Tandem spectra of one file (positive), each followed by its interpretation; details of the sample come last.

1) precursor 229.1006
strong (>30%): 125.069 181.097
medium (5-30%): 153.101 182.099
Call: Tentatively cyclo(methionylpropyl), CSCCC1NC(=O)C2CCCN2C1=O or a related isomer (C10H16N2O2S, [M+H]+). Eluted at 2.5 min.
Peak formulas, by exact mass: 125.069 = C6H9N2O+; 153.101 = C8H13N2O+ (C2H4OS lost); 181.097 = C9H13N2O2+ (CH4S lost)
Possible structures for C10H16N2O2S [M+H]+ (probability): 60% cyclo(methionylpropyl), CSCCC1NC(=O)C2CCCN2C1=O; 40% not listed

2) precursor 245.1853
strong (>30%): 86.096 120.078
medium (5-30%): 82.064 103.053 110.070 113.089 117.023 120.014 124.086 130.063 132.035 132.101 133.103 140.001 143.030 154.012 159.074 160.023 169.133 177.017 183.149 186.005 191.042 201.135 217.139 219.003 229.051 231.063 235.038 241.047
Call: Ion C12H25N2O3+, likely [M+H]+ of C12H24N2O3; structure open. Likely class: Carboxylic acids and derivatives. Eluted at 2.5 min.
Peak formulas, by exact mass: 82.064 = C5H8N+; 86.096 = C5H12N+; 103.053 = C8H7+; 132.101 = C6H14NO2+; 169.133 = C9H17N2O+ (C3H8O2 lost); 183.149 = C10H19N2O+ (C2H6O2 lost)

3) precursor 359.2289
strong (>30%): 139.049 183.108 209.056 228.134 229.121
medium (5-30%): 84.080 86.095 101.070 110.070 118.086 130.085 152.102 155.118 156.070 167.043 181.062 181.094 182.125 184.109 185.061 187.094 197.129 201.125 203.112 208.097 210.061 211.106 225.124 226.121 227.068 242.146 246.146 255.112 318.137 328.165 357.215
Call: Ion C16H31N4O5+, likely [M+H]+ of C16H30N4O5; structure open. Eluted at 2.5 min.
Peak formulas, by exact mass: 84.080 = C5H10N+; 86.095 = C5H12N+; 101.070 = C4H9N2O+; 110.070 = C5H8N3+; 118.086 = C5H12NO2+; 130.085 = C6H12NO2+; 139.049 = C6H7N2O2+; 152.102 = C4H14N3O3+; 155.118 = C8H15N2O+; 167.043 = C7H7N2O3+; 183.108 = C4H15N4O4+; 197.129 = C10H17N2O2+; 203.112 = C7H15N4O3+; 211.106 = C10H15N2O3+; 226.121 = C15H16NO+
Possible structures for C16H30N4O5 [M+H]+ (probability): 7% Ile-Gln-Val, CCC(C)C(N)C(=O)NC(CCC(N)=O)C(=O)NC(C(=O)O)C(C)C; 4% Leu-Gln-Val, CC(C)CC(N)C(=O)NC(CCC(N)=O)C(=O)NC(C(=O)O)C(C)C; 89% not listed

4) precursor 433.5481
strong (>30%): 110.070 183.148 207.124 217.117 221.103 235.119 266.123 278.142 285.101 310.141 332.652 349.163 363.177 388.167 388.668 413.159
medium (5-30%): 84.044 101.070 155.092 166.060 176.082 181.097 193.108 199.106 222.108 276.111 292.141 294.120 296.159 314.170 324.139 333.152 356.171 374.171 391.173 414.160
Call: By mass alone: 101.070 C4H9N2O+, 84.044 C4H6NO+. No formula scored well. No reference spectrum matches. Eluted at 2.5 min.

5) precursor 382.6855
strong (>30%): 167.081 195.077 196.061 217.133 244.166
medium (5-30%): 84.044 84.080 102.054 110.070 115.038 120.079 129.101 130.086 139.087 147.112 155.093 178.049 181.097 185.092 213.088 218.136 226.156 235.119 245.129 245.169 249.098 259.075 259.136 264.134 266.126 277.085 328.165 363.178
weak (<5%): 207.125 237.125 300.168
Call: By mass alone: 139.087 C7H11N2O+, 102.054 C4H8NO2+, 84.080 C5H10N+, 84.044 C4H6NO+. No formula scored well. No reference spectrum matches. Eluted at 2.6 min.

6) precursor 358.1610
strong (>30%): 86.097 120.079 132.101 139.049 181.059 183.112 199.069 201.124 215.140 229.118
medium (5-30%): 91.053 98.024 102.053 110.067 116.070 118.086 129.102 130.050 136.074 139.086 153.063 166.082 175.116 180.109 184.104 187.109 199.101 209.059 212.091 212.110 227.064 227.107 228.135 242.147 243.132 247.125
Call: Tentative composition C15H24N3O7+. Eluted at 2.6 min.
Peak formulas, by exact mass: 86.097 = C5H12N+; 91.053 = C7H7+; 98.024 = C4H4NO2+; 102.053 = C4H8NO2+; 116.070 = C5H10NO2+; 118.086 = C5H12NO2+; 120.079 = C8H10N+; 129.102 = C6H13N2O+; 130.050 = C5H8NO3+; 132.101 = C6H14NO2+; 136.074 = C8H10NO+; 139.049 = C6H7N2O2+; 139.086 = C7H11N2O+; 166.082 = C4H12N3O4+; 181.059 = C8H9N2O3+; 183.112 = C9H15N2O2+; 199.069 = C8H11N2O4+; 201.124 = C9H17N2O3+; 209.059 = C14H9O2+; 212.091 = C10H14NO4+; 212.110 = C7H18NO6+; 227.064 = C9H11N2O5+; 229.118 = C10H17N2O4+; 242.147 = C11H20N3O3+; 243.132 = C11H19N2O4+

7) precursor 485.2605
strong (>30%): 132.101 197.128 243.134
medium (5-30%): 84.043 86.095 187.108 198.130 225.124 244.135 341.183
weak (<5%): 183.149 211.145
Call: Composition C22H37N4O8+; not identified further. This scan alone may not settle the call. Eluted at 2.6 min.
Peak formulas, by exact mass: 84.043 = C4H6NO+; 86.095 = C5H12N+; 132.101 = C6H14NO2+; 183.149 = C10H19N2O+; 187.108 = C8H15N2O3+; 197.128 = C10H17N2O2+; 243.134 = C11H19N2O4+

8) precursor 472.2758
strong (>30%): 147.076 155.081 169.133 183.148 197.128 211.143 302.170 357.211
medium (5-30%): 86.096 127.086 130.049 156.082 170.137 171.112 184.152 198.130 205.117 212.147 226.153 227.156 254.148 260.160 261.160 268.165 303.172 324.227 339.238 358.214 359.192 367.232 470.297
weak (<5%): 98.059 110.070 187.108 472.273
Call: Ion C21H38N5O7+, likely [M+H]+ of C21H37N5O7; structure open. Likely class: Polypeptides. Eluted at 2.7 min.
Peak formulas, by exact mass: 86.096 = C5H12N+; 98.059 = C5H8NO+; 110.070 = C5H8N3+; 127.086 = C6H11N2O+; 130.049 = C5H8NO3+; 147.076 = C5H11N2O3+; 155.081 = C7H11N2O2+; 169.133 = C9H17N2O+; 171.112 = C8H15N2O2+; 183.148 = C10H19N2O+; 187.108 = C8H15N2O3+; 197.128 = C10H17N2O2+; 205.117 = C8H17N2O4+; 211.143 = C11H19N2O2+; 226.153 = C11H20N3O2+; 254.148 = C12H20N3O3+; 260.160 = C11H22N3O4+; 261.160 = C15H21N2O2+; 268.165 = C13H22N3O3+; 302.170 = C13H24N3O5+; 324.227 = C17H30N3O3+; 357.211 = C16H29N4O5+; 367.232 = C18H31N4O4+; 472.273 = precursor

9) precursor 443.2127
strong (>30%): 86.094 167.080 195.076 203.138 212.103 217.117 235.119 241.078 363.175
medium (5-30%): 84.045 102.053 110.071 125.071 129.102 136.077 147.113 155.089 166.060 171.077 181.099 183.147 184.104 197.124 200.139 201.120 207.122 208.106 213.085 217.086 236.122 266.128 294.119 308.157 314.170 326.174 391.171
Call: Ion C19H31N4O8+, likely [M+H-H2O]+ of C19H32N4O9; structure open. This scan alone may not settle the call. Eluted at 2.7 min.
Peak formulas, by exact mass: 84.045 = C4H6NO+; 110.071 = C5H8N3+; 125.071 = C6H9N2O+; 129.102 = C6H13N2O+; 147.113 = C6H15N2O2+; 166.060 = C7H8N3O2+; 167.080 = C8H11N2O2+; 181.099 = C14H13+; 183.147 = C10H19N2O+; 195.076 = C9H11N2O3+; 197.124 = C5H17N4O4+; 200.139 = C9H18N3O2+; 203.138 = C9H19N2O3+; 208.106 = C10H14N3O2+; 213.085 = C9H13N2O4+; 217.086 = C13H13O3+; 217.117 = C9H17N2O4+; 266.128 = C16H16N3O+; 314.170 = C14H24N3O5+; 363.175 = C15H27N2O8+ (C4H4N2 lost)

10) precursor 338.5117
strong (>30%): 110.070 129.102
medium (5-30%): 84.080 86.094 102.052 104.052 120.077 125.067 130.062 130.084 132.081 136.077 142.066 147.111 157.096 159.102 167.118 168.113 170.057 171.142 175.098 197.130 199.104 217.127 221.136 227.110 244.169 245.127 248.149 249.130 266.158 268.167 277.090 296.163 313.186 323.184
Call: By mass alone: 132.081 C9H10N+, 84.080 C5H10N+. No formula scored well. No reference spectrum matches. Eluted at 2.7 min.

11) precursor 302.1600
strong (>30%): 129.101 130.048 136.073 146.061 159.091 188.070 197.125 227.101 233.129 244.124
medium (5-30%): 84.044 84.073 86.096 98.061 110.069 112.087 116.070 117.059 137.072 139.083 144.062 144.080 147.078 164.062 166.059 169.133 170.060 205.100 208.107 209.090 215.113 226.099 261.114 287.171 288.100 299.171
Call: By mass alone: 116.070 C5H10NO2+, 98.061 C5H8NO+, 86.096 C5H12N+, 84.044 C4H6NO+. No formula scored well. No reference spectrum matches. Eluted at 2.7 min.

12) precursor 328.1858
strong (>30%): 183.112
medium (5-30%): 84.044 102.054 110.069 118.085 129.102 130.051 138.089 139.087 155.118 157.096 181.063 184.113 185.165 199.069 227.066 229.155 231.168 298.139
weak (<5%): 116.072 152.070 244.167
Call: Tentative composition C15H26N3O5+. Eluted at 2.8 min.
Peak formulas, by exact mass: 84.044 = C4H6NO+; 102.054 = C4H8NO2+; 118.085 = C5H12NO2+; 129.102 = C6H13N2O+; 138.089 = C8H12NO+; 139.087 = C7H11N2O+; 152.070 = C8H10NO2+; 155.118 = C8H15N2O+; 157.096 = C7H13N2O2+; 181.063 = C13H9O+; 183.112 = C9H15N2O2+; 185.165 = C10H21N2O+; 199.069 = C8H11N2O4+; 227.066 = C9H11N2O5+; 229.155 = C11H21N2O3+ (C4H5NO2 lost); 231.168 = C11H23N2O3+ (C4H3NO2 lost); 298.139 = C13H20N3O5+ (C2H6 lost)

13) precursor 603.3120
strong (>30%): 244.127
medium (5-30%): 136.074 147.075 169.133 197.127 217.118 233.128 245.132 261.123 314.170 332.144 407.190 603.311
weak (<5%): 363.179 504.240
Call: [M+H]+ of C29H42N6O8; probably CC(C)C(N)C(=O)N1CCCC1C(=O)NC(Cc1ccc(O)cc1)C(=O)N1CCCC1C(=O)NC(CCC(N)=O)C(=O)O or a near isomer. Likely class: Polypeptides. Eluted at 2.8 min.
Peak formulas, by exact mass: 147.075 = C5H11N2O3+; 169.133 = C9H17N2O+; 197.127 = C10H17N2O2+; 233.128 = C13H17N2O2+; 244.127 = C10H18N3O4+; 261.123 = C14H17N2O3+; 314.170 = C14H24N3O5+; 332.144 = C13H22N3O7+; 407.190 = C19H27N4O6+; 504.240 = C24H34N5O7+ (C5H9NO lost); 603.311 = precursor
Possible structures for C29H42N6O8 [M+H]+ (probability): 79% CC(C)C(N)C(=O)N1CCCC1C(=O)NC(Cc1ccc(O)cc1)C(=O)N1CCCC1C(=O)NC(CCC(N)=O)C(=O)O; 21% not listed

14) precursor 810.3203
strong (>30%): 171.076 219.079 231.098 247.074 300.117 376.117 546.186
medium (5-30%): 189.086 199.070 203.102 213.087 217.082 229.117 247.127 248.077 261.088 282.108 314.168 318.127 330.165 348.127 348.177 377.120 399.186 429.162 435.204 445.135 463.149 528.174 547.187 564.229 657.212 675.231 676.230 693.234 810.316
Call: Tentative composition C31H52N7O16S+. Eluted at 2.8 min.
Peak formulas, by exact mass: 171.076 = C7H11N2O3+; 199.070 = C8H11N2O4+; 810.316 = precursor
Possible structures for C31H51N7O16S [M+H]+ (probability): 12% CSCCC(NC(=O)C(N)CC(=O)O)C(=O)NC(CCC(=O)O)C(=O)NC(CO)C(=O)NC(C(=O)NC(CCC(=O)O)C(=O)NC(C(=O)O)C(C)C)C(C)O (in silico); 88% not listed

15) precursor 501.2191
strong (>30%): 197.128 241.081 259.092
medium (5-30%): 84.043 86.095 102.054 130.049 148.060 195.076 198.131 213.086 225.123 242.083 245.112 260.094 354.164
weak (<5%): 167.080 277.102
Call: Ion C21H33N4O10+, likely [M+H]+ of C21H32N4O10; structure open. Likely class: Polypeptides. Eluted at 2.8 min.
Peak formulas, by exact mass: 84.043 = C4H6NO+; 86.095 = C5H12N+; 102.054 = C4H8NO2+; 130.049 = C5H8NO3+; 148.060 = C5H10NO4+; 167.080 = C8H11N2O2+; 195.076 = C9H11N2O3+; 197.128 = C10H17N2O2+; 213.086 = C9H13N2O4+; 225.123 = C11H17N2O3+; 241.081 = C10H13N2O5+; 245.112 = C10H17N2O5+; 259.092 = C10H15N2O6+; 277.102 = C10H17N2O7+; 354.164 = C16H24N3O6+
Possible structures for C21H32N4O10 [M+H]+ (probability): 8% CC(C)CC(NC(=O)C1CCC(=O)N1)C(=O)NC(CCC(=O)O)C(=O)NC(CCC(=O)O)C(=O)O (in silico); 7% CCC(C)C(NC(=O)C1CCC(=O)N1)C(=O)NC(CCC(=O)O)C(=O)NC(CCC(=O)O)C(=O)O (in silico); 85% not listed

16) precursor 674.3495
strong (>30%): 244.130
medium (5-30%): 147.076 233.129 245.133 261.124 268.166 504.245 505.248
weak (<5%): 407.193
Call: Tentatively CC(N)C(=O)NC(C(=O)N1CCCC1C(=O)NC(Cc1ccc(O)cc1)C(=O)N1CCCC1C(=O)NC(CCC(N)=O)C(=O)O)C(C)C or a related isomer (C32H47N7O9, [M+H]+). Eluted at 2.9 min.
Peak formulas, by exact mass: 147.076 = C5H11N2O3+; 233.129 = C13H17N2O2+; 261.124 = C14H17N2O3+
Possible structures for C32H47N7O9 [M+H]+ (probability): 51% CC(N)C(=O)NC(C(=O)N1CCCC1C(=O)NC(Cc1ccc(O)cc1)C(=O)N1CCCC1C(=O)NC(CCC(N)=O)C(=O)O)C(C)C; 49% not listed

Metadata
Source: Staphylococcus aureus
MS platform: impact
Study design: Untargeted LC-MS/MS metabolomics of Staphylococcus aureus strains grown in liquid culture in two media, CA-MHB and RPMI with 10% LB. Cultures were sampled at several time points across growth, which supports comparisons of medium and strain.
Medium: CA-MHB
Method: positive polarity, MS2
Strain: LAC
Time: 1.0 h
Title: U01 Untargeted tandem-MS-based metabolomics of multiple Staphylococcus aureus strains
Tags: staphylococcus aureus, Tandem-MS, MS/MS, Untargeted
